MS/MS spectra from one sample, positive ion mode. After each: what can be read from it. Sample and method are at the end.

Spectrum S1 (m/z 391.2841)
ms2 = {114.0909: 6, 121.0645: (6, "C8H9O+"), 123.0795: (6, "C8H11O+"), 147.0800: (6, "C10H11O+"), 149.0232: (100, "C8H5O3+"), 151.0751: (10, "C9H11O2+"), 159.0793: (5, "C11H11O+"), 169.0855: (16, "C9H13O3+"), 177.0912: (5, "C11H13O2+"), 255.1367: 5, 355.1894: 5, 373.1626: 6, 373.2005: 10}
Interpretation: Ion C24H39O4+, likely [M+H]+ of C24H38O4; structure open. Class: Benzene and substituted derivatives. Confidence 0.86. tR 10.8 min.

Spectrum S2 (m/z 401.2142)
ms2 = {329.1930: (100, "C15H30NaO6+"), 401.2144: (93, "precursor")}
Interpretation: Ion C18H34NaO8+, likely [M+Na]+ of C18H34O8; structure open. A better scan would help confirm this. Confidence 0.79. tR 10.6 min.

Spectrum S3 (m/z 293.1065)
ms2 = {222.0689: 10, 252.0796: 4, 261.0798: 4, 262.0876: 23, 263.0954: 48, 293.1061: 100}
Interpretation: Precursor loses CH2O to 263.0954. Ranked ion formulas (unconfirmed): C13H17N4O2S+ (score 0.87, explains 79%). Top candidate: [M+H]+ of C13H16N4O2S. Assuming C13H17N4O2S+: fragment formulas: 263.0954 C12H15N4OS+, 261.0798 C12H13N4OS+, 252.0796 C11H14N3O2S+, 222.0689 C10H12N3OS+. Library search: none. tR 2.2 min.

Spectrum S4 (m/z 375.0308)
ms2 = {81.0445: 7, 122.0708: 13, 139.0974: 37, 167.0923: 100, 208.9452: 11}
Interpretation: Fragments with one fitting formula: 167.0923 C7H11N4O+, 139.0974 C6H11N4+, 122.0708 C6H8N3+, 81.0445 C4H5N2+. Ranked ion formulas (unconfirmed): C16H12ClN4O3S+ (score 0.32, explains 90%); C15H12N4O4PS+ (score 0.10, explains 90%). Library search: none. tR 2.1 min.

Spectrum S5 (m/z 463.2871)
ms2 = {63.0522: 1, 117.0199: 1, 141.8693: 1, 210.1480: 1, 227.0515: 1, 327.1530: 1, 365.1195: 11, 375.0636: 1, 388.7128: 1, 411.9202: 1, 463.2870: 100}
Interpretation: Tentative composition C21H44NaO9+. Another ion of the same compound would help confirm this. tR 9.6 min.

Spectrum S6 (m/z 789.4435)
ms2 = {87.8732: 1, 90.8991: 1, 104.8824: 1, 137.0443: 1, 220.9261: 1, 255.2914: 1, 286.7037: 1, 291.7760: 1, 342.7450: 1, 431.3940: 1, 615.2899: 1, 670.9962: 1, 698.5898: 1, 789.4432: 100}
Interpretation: Ion formula C34H70NaO18+; adduct and structure open. Another ion of the same compound would help confirm this. tR 8.2 min.

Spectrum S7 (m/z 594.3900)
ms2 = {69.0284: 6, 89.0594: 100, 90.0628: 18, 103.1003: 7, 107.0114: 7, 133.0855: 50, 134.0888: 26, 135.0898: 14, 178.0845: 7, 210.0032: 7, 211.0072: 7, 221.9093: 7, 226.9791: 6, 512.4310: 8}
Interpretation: Fragments with one fitting formula: 133.0855 C6H13O3+, 89.0594 C4H9O2+. Commonly read as 133.0855 (polyethylene glycol unit), 89.0594 (polyethylene glycol unit), though other structures fit. No formula scored well. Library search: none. tR 6.8 min.

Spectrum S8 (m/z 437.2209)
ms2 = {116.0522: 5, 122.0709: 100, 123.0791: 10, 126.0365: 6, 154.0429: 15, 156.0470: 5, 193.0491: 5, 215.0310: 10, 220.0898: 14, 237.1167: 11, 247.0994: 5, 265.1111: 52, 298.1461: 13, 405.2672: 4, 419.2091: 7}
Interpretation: Fragments with one fitting formula: 122.0709 C6H8N3+. Ranked ion formulas (unconfirmed): C21H33N4O4S+ (score 0.48, explains 89%). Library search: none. tR 8.1 min.

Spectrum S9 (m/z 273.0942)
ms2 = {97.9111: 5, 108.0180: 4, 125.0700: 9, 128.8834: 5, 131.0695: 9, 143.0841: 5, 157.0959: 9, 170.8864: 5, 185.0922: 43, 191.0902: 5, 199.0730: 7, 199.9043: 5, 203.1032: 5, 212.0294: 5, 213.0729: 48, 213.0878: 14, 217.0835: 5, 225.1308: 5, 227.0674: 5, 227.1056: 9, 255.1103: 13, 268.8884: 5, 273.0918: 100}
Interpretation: Precursor loses C2H4O2 to 213.0729. Fragments with one fitting formula: 131.0695 C6H11O3+. No formula scored well. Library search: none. tR 3.8 min.

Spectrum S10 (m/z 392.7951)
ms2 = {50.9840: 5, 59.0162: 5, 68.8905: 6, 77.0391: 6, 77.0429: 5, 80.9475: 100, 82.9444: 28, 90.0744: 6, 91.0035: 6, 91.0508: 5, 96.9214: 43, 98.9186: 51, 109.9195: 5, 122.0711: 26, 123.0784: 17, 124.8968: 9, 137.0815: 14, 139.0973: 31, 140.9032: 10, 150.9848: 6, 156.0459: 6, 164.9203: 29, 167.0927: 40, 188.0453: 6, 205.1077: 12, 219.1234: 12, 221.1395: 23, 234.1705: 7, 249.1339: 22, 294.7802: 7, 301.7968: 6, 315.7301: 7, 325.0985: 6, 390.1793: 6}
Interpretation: Reads as inorganic or metal-containing ion. A better scan would help confirm this. Confidence 0.78. tR 0.7 min.

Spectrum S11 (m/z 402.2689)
ms2 = {87.0437: (17, "C4H7O2+"), 89.0594: (100, "C4H9O2+"), 103.0387: (46, "C4H7O3+"), 107.0702: (7, "C4H11O3+"), 131.0703: (8, "C6H11O3+"), 133.0857: (73, "C6H13O3+"), 147.0644: (5, "C6H11O4+"), 177.1121: (11, "C8H17O4+")}
Interpretation: Tentatively COCCOCCOCCOCCOCCOCCOCCOCCO (C17H36O9, [M+NH4]+). Confidence 0.57. tR 5.0 min.
Chance of each structure for C17H36O9 [M+NH4]+: COCCOCCOCCOCCOCCOCCOCCOCCO, p=57%; not listed, p=43%

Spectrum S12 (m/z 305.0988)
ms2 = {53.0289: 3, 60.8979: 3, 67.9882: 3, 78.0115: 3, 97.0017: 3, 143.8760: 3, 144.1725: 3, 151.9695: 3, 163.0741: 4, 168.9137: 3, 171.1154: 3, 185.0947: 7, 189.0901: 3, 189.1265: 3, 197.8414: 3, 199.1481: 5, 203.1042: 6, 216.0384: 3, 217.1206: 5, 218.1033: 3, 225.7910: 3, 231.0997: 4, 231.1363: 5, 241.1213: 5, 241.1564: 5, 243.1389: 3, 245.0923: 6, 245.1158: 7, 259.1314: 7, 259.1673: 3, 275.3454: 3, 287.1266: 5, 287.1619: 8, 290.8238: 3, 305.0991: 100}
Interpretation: Tentative composition C14H18NaO6+. A better scan would help confirm this. tR 9.0 min.

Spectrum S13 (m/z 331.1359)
ms2 = {122.0710: 1, 129.0518: (3, "C4H10NaO3+"), 155.0680: (1, "C6H12NaO3+"), 171.1168: (1, "C13H15+"), 207.0623: 1, 227.0526: (5, "C8H12NaO6+"), 241.0243: 3, 243.1004: 1, 245.0630: (23, "C8H14NaO7+"), 267.1017: 1, 273.0939: (1, "C10H18NaO7+"), 285.0139: 3, 303.0246: 2, 331.1361: (100, "precursor")}
Interpretation: Ion C13H24NaO8+, likely [M+Na]+ of C13H24O8; structure open. A better scan would help confirm this. Confidence 0.87. tR 5.3 min.

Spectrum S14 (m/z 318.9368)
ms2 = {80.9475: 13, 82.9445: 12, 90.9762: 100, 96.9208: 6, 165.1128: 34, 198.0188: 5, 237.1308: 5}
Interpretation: Reads as inorganic or metal-containing ion. Confidence 0.80. tR 0.7 min.

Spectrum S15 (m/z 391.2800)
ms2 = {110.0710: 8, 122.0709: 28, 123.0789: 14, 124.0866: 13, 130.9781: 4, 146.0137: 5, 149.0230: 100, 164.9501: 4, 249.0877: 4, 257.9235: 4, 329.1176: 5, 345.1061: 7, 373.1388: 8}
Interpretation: Fragments with one fitting formula: 124.0866 C6H10N3+, 122.0709 C6H8N3+, 110.0710 C5H8N3+. No formula scored well. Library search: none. tR 1.2 min.

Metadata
Source given for the study: environmental samples
Mass spectrometer: Q Exactive
Preparation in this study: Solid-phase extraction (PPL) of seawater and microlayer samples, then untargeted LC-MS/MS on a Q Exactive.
This injection: material: sea surface microlayer; extract: solid-phase extraction (PPL); setting: seaspray mesocosm
Title: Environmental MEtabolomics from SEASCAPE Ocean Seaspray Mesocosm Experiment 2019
